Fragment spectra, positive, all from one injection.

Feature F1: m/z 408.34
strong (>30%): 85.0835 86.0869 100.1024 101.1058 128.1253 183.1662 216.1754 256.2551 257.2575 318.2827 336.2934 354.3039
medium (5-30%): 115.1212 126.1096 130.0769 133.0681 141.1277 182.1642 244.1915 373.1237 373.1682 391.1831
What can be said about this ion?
Low-mass fragments fit 141.1277 C9H17O+. It comes off at 5.4 min.

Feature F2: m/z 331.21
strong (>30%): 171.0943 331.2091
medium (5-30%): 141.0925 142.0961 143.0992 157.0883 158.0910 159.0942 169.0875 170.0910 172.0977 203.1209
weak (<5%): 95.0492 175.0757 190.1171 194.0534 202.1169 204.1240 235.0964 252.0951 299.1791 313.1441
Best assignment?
Low-mass fragments fit 95.0492 C6H7O+. It comes off at 5.5 min.

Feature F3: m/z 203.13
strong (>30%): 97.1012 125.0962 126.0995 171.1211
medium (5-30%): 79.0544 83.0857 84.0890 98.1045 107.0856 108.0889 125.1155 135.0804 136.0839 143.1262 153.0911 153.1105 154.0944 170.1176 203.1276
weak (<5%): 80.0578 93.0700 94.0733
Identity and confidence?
Low-mass fragments fit 135.0804 C9H11O+, 125.0962 C8H13O+, 97.1012 C7H13+, 83.0857 C6H11+. It comes off at 5.6 min.

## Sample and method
Source given for the study: environmental samples
Acquired on: Q Exactive
Preparation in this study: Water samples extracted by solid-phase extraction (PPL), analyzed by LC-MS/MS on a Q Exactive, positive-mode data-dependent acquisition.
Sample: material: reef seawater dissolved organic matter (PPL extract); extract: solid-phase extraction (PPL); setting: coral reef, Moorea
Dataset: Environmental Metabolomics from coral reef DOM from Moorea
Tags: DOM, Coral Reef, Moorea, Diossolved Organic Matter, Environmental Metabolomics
